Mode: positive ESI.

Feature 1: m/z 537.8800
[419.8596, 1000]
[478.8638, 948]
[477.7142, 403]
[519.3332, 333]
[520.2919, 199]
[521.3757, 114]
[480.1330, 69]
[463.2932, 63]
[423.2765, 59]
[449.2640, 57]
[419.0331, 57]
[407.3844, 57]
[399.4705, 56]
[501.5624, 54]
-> Likely inorganic or metal-containing ion. A better scan would help confirm this. tR 11.3 min.

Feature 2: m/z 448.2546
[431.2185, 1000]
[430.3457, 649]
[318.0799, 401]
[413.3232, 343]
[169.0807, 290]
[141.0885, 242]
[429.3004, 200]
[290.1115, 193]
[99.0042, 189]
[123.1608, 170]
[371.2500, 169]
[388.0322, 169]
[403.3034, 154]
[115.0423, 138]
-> Formula: undetermined. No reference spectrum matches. tR 11.1 min.

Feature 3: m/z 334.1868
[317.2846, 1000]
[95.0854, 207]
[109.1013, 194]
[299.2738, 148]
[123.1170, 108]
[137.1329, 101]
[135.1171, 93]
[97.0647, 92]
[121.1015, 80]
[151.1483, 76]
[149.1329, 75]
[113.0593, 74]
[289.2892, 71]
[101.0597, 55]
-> Ion formula probably C15H28NO7+. The call may need more than this one scan. tR 11.2 min.

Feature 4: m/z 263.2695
[132.1385, 1000] = C7H18NO+
[104.9922, 99]
[245.1537, 68]
[203.1073, 41]
[245.2270, 37]
[123.0806, 34]
[245.1174, 33]
[137.0965, 32]
[217.1220, 28]
[217.1597, 28]
[245.1902, 27]
[151.0757, 26]
[123.1171, 23]
[109.1012, 23]
-> Ion formula probably C14H35N2O2+. tR 10.3 min.

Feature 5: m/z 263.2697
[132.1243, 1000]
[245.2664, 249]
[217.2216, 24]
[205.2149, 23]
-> Ion formula probably C14H35N2O2+. A better scan would help confirm this. tR 10.7 min.

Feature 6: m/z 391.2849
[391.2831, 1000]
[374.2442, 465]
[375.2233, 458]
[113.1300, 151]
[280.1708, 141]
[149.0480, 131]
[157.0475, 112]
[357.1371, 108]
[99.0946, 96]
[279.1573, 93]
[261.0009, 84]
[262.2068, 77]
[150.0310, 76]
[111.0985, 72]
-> Ion formula probably C24H39O4+. tR 10.7 min.

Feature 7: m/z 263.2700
[132.1385, 1000] = C7H18NO+
[104.9924, 124]
[245.1538, 77]
[245.2268, 44]
[245.1175, 37]
[123.0804, 31]
[245.1908, 31]
[203.1069, 29]
[217.1234, 28]
[137.0966, 28]
[217.1595, 25]
[151.0759, 23]
[227.1439, 22]
[175.1116, 22]
-> Ion formula probably C14H35N2O2+. tR 11.1 min.

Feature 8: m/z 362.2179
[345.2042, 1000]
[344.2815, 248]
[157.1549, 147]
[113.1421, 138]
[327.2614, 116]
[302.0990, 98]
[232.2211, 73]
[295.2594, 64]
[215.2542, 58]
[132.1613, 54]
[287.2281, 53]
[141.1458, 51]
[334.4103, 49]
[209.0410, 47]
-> Ion formula probably C17H32NO7+. A better scan would help confirm this. tR 11.9 min.

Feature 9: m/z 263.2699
[132.1385, 1000] = C7H18NO+
[104.9924, 81]
[245.1540, 57]
[203.1071, 36]
[123.0805, 30]
[245.2268, 29]
[245.1900, 28]
[137.0966, 26]
[217.1593, 25]
[245.1176, 25]
[109.1017, 20]
-> Ion formula probably C14H35N2O2+. tR 11.9 min.

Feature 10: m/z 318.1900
[99.0440, 1000] = C5H7O2+
[157.0864, 571] = C8H13O3+
[135.1172, 390] = C10H15+
[97.0647, 375] = C6H9O+
[149.1328, 352] = C11H17+
[115.0754, 331] = C6H11O2+
[121.1014, 281] = C9H13+
[163.1486, 223] = C12H19+
[318.1911, 201] = C15H28NO6+ (precursor)
[95.0854, 173] = C7H11+
[107.0857, 127] = C8H11+
[101.0596, 117] = C5H9O2+
[109.1014, 103] = C8H13+
[299.2742, 99]
-> Ion C15H28NO6+, likely [M+NH4]+ of C15H24O6; structure open. A better scan would help confirm this. tR 10.7 min.

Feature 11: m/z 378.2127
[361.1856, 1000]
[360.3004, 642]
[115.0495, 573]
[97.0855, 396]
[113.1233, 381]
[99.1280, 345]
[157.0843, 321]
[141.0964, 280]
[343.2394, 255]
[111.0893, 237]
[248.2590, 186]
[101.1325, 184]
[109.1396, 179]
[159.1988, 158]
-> Losses from the precursor: NH3 to 361.1856. Small ions: 115.0495 C4H7N2O2+, 101.1325 C7H17+. Formula: undetermined. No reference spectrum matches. tR 11.1 min.

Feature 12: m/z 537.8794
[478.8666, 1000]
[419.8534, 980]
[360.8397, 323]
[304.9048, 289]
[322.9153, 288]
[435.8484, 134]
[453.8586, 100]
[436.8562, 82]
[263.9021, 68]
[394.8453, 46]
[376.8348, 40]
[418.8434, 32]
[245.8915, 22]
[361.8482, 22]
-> Likely inorganic or metal-containing ion. tR 10.6 min.

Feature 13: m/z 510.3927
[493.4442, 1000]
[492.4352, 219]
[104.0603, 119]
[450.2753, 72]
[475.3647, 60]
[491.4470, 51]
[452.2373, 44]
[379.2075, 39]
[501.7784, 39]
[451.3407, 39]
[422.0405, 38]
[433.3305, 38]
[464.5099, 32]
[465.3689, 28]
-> Ion formula probably C26H57NO6P+. A better scan would help confirm this. tR 10.2 min.

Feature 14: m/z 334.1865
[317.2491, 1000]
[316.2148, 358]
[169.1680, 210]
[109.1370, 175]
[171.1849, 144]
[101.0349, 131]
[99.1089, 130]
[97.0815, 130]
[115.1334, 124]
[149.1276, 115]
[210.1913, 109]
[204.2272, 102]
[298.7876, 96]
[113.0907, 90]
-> Small ions: 171.1849 C10H23N2+. Formula: undetermined. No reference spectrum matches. tR 11.6 min.

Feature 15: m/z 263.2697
[132.1385, 1000] = C7H18NO+
[104.9924, 69]
[245.1539, 66]
[123.0805, 40]
[203.1071, 32]
[245.1181, 30]
[245.2264, 30]
[137.0963, 30]
[217.1585, 29]
[109.1014, 27]
[245.1904, 25]
[175.1118, 24]
[205.0857, 23]
[217.1228, 23]
-> Ion formula probably C14H35N2O2+. tR 11.6 min.

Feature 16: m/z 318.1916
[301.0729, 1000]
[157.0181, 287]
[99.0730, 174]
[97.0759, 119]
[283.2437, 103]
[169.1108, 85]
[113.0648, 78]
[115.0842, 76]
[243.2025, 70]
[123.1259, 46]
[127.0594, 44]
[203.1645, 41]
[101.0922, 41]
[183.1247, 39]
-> Composition C15H28NO6+; not identified further. A better scan would help confirm this. Some main peaks are unassigned, so the spectrum may be mixed. tR 11.1 min.

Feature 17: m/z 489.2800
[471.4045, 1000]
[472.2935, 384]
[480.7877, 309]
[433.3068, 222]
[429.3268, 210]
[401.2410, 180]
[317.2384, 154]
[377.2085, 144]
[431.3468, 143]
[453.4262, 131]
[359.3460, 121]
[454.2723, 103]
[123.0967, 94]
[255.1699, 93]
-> Ion formula probably C26H42NaO7+. A better scan would help confirm this. tR 11.3 min.

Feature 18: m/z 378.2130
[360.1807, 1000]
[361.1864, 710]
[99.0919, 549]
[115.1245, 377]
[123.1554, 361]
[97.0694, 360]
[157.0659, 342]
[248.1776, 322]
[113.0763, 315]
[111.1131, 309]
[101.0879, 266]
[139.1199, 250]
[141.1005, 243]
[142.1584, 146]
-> Losses from the precursor: NH3 to 361.1864. Small ions: 142.1584 C9H20N+, 99.0919 C5H11N2+. Formula: undetermined. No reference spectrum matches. tR 11.9 min.

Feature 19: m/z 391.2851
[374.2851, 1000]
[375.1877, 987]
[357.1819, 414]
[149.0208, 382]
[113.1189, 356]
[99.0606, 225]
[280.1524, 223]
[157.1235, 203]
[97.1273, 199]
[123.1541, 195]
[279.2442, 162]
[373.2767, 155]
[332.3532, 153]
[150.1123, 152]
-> Ion formula probably C24H39O4+. tR 10.2 min.

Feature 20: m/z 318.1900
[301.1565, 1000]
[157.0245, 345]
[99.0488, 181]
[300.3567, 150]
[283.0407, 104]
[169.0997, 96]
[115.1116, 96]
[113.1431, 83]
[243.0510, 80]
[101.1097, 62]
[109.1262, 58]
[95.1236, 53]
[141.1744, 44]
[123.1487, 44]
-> Composition C15H28NO6+; not identified further. A better scan would help confirm this. Some main peaks are unassigned, so the spectrum may be mixed. tR 11.8 min.

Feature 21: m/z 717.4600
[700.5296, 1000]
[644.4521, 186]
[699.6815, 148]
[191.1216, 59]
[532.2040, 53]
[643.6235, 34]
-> Ion formula probably C42H61N4O6+. A better scan would help confirm this. Some main peaks are unassigned, so the spectrum may be mixed. tR 10.9 min.

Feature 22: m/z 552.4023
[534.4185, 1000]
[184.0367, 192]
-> Ion formula probably C28H59NO7P+. Some main peaks are unassigned, so the spectrum may be mixed. tR 11.2 min.

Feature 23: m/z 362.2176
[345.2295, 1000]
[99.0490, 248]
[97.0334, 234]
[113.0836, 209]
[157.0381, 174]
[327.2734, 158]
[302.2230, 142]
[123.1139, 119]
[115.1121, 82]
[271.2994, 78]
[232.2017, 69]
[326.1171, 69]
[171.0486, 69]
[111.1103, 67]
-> Composition C17H32NO7+; not identified further. A better scan would help confirm this. tR 10.2 min.

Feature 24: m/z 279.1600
[279.1580, 1000] = C16H23O4+ (precursor)
[261.2221, 104]
[261.1860, 95]
[137.0966, 92] = C9H13O+
[149.0238, 82] = C8H5O3+
[261.1487, 79] = C16H21O3+
[109.1013, 67] = C8H13+
[191.1053, 58]
[261.1122, 57]
[233.1536, 54] = C15H21O2+
[243.1388, 51] = C16H19O2+
[151.1120, 48] = C10H15O+
[221.1170, 48] = C13H17O3+
[219.1007, 47] = C13H15O3+
-> Ion C16H23O4+, likely [M+H]+ of C16H22O4; structure open. tR 11.9 min.
Chance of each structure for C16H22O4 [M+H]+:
0.10 Dibutyl phthalate, CCCCOC(=O)c1ccccc1C(=O)OCCCC
0.90 something else

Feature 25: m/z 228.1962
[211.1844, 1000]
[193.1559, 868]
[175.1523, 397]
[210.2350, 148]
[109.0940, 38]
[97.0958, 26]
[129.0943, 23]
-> Composition C13H26NO2+; not identified further. A better scan would help confirm this. Some main peaks are unassigned, so the spectrum may be mixed. tR 10.4 min.

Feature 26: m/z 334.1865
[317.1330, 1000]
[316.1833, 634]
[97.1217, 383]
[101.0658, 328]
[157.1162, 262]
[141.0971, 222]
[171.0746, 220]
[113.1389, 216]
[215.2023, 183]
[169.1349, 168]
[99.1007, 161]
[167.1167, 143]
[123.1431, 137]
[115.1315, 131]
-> Ion formula probably C15H28NO7+. A better scan would help confirm this. tR 10.2 min.

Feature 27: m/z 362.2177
[345.1903, 1000] = C17H29O7+
[344.3414, 263]
[99.1263, 232]
[113.1395, 151]
[97.0716, 139]
[157.0955, 127]
[111.1255, 89]
[302.2216, 85]
[327.2112, 81]
[232.1232, 78]
[123.1056, 77]
[101.1305, 69]
[287.0439, 64]
[181.1839, 54]
-> Ion C17H32NO7+, likely [M+NH4]+ of C17H28O7; structure open. A better scan would help confirm this. tR 11.1 min.

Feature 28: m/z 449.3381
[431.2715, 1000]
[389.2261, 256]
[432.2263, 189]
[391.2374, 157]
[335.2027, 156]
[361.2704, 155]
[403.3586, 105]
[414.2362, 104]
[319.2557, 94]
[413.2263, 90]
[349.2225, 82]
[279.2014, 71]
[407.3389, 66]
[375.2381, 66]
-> Ion formula probably C26H45N2O4+. A better scan would help confirm this. tR 11.6 min.

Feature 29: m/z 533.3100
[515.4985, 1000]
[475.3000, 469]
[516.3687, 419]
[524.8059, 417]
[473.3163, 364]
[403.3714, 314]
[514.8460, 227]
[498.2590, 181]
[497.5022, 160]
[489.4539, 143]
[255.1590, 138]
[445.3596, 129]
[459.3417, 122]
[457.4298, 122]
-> Ion formula probably C30H45O8+. A better scan would help confirm this. tR 11.5 min.

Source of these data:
Source: Homo sapiens
Instrument: LTQ Velos ETD
Sample: clinical group: undiagnosed disease network participant (proband or relative); material: blood plasma; method: LC-MS/MS lipidomics positive mode
Dataset: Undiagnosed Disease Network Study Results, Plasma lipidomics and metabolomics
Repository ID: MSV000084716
